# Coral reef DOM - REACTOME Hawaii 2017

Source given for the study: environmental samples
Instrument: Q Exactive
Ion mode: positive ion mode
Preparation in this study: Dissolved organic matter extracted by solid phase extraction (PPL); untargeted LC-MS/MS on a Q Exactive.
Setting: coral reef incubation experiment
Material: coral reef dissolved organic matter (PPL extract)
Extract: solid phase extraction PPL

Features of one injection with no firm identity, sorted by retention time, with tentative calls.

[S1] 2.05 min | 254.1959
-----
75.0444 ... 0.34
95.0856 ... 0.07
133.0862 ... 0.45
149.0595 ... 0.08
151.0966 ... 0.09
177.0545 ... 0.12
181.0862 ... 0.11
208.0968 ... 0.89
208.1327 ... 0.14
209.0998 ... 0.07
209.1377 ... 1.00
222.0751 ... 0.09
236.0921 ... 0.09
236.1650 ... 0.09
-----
Formula: undetermined. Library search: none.

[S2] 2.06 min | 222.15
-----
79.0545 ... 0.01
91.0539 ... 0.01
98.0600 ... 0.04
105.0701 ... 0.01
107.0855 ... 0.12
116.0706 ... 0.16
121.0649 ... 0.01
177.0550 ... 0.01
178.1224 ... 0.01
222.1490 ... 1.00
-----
Small ions: 116.0706 C5H10NO2+, 107.0855 C8H11+, 98.0600 C5H8NO+. Formula: undetermined. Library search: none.

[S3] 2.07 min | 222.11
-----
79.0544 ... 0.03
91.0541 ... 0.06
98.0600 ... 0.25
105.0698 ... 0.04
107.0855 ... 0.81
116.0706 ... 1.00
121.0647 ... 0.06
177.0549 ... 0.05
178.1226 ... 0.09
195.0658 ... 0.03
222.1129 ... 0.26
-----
Small ions: 116.0706 C5H10NO2+, 107.0855 C8H11+, 98.0600 C5H8NO+. Formula: undetermined. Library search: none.

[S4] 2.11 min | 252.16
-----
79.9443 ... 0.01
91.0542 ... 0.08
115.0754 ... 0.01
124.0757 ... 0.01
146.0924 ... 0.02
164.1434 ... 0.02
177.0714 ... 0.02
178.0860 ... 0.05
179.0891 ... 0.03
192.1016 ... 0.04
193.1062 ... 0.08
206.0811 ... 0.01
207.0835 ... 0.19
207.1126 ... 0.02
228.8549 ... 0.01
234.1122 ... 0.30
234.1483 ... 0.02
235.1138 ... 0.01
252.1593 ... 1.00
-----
Small ions: 164.1434 C11H18N+, 91.0542 C7H7+. Possible markers: 91.0542 (benzyl or tropylium). Formula: undetermined. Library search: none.

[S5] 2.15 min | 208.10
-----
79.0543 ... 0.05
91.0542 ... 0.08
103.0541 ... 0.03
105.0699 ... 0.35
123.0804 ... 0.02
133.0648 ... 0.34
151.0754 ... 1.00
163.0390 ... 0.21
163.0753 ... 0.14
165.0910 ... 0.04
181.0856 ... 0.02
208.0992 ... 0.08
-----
Formula: undetermined. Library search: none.

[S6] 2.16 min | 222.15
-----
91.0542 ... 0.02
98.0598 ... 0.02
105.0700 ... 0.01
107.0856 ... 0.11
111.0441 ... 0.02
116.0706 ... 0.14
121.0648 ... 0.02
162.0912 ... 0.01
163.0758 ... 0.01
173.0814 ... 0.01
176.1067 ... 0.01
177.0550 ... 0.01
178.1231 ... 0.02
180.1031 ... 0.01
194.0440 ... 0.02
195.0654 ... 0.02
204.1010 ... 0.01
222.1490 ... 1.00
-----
Small ions: 121.0648 C8H9O+, 116.0706 C5H10NO2+, 111.0441 C6H7O2+, 107.0856 C8H11+, 91.0542 C7H7+. Possible markers: 91.0542 (benzyl or tropylium). Formula: undetermined. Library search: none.

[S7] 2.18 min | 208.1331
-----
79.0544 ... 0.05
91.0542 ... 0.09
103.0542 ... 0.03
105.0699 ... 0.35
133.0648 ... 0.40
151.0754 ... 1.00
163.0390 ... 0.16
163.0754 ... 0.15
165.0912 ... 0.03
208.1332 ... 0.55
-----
Small ions: 105.0699 C8H9+, 91.0542 C7H7+, 79.0544 C6H7+. Formula: undetermined. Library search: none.

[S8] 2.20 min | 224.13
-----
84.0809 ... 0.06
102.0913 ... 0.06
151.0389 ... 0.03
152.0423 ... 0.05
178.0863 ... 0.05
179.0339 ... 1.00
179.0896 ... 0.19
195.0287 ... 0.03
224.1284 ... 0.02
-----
Small ions: 102.0913 C5H12NO+, 84.0809 C5H10N+. Formula: undetermined. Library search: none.

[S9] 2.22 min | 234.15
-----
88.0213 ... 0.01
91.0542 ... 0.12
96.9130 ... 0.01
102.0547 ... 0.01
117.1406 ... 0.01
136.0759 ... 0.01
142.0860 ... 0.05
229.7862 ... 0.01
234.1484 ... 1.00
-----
Small ions: 136.0759 C8H10NO+, 102.0547 C4H8NO2+, 91.0542 C7H7+. Possible markers: 91.0542 (benzyl or tropylium). Formula: undetermined. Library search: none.

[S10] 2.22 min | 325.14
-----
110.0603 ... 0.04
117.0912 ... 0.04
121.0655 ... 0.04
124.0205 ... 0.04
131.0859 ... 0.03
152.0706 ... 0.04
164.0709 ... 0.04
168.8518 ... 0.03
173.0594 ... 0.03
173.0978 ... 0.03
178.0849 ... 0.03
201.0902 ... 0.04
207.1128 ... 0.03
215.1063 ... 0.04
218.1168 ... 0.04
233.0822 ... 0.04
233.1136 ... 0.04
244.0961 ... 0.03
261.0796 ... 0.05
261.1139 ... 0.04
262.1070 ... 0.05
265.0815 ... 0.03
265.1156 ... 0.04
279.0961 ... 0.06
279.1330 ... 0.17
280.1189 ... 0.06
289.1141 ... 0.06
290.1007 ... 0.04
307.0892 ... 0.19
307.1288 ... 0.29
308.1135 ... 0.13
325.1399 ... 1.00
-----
Small ions: 152.0706 C8H10NO2+, 131.0859 C10H11+, 121.0655 C8H9O+, 117.0912 C6H13O2+, 110.0603 C6H8NO+. Formula: undetermined. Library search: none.

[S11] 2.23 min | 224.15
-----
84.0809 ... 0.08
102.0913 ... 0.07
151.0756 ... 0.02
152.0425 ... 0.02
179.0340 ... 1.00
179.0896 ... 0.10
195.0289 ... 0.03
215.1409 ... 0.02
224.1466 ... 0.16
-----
Small ions: 102.0913 C5H12NO+. Formula: undetermined. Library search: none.

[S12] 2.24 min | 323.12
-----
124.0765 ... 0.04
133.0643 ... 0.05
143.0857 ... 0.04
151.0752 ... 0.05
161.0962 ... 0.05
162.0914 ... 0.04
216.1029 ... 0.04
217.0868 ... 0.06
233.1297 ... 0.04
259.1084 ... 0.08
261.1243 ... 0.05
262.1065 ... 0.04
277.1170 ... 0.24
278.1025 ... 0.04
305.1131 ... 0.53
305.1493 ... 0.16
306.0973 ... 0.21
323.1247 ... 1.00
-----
Small ions: 143.0857 C11H11+, 124.0765 C7H10NO+. Formula: undetermined. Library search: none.

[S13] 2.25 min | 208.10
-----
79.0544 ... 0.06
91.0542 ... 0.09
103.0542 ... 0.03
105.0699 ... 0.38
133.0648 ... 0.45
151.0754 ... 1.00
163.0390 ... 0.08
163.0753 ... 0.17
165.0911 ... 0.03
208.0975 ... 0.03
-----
Formula: undetermined. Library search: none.

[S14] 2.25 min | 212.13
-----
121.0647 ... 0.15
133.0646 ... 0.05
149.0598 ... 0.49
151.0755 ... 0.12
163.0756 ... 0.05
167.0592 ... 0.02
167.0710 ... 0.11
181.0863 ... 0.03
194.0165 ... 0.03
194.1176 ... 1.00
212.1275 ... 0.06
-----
Small ions: 167.0710 C9H11O3+, 121.0647 C8H9O+. Formula: undetermined. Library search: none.

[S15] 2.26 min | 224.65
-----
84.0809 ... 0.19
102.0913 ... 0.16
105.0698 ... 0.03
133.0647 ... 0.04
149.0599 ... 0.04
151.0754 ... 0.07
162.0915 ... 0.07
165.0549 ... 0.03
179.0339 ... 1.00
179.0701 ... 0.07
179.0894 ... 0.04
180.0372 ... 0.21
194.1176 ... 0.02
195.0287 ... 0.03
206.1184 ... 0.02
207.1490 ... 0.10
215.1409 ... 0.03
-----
Formula: undetermined. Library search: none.

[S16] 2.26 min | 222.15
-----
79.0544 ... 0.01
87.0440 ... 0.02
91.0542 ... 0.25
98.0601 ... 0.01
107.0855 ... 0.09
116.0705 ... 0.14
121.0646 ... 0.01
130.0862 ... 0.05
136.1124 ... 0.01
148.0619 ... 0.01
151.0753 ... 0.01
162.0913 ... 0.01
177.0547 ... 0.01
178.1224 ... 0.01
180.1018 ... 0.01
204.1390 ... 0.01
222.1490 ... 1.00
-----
Small ions: 130.0862 C6H12NO2+, 116.0705 C5H10NO2+, 107.0855 C8H11+, 91.0542 C7H7+, 87.0440 C4H7O2+. Possible markers: 91.0542 (benzyl or tropylium). Formula: undetermined. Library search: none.
